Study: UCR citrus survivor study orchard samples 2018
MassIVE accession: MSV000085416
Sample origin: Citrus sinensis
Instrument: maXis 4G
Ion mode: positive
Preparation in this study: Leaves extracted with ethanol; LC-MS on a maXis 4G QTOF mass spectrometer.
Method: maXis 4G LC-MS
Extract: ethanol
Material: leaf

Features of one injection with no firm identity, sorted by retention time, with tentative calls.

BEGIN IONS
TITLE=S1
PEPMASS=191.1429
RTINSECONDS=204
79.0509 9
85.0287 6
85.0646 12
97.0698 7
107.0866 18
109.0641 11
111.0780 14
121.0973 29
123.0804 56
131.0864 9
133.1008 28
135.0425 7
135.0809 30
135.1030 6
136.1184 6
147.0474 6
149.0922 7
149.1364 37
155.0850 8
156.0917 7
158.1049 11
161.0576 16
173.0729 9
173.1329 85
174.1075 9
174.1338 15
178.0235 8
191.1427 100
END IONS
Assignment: The ion is C13H19O+. This scan alone may not settle the call.

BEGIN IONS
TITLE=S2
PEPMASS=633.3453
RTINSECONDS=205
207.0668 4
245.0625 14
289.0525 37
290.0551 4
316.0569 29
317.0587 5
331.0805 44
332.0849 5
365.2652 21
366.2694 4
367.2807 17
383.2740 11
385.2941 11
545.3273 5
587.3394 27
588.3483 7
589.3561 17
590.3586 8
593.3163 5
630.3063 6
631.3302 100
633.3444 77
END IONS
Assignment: Mass differences fit CO2 to 589.3561, CH2O2 to 587.3394. No confident formula. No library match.

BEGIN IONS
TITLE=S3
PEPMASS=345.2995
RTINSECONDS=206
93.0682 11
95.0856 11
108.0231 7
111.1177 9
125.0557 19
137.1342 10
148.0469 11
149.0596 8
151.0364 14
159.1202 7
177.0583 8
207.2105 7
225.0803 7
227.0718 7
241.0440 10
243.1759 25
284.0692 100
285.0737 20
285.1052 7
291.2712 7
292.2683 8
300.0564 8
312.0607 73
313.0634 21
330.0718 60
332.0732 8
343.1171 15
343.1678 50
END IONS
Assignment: Ion formula probably C20H41O4+.
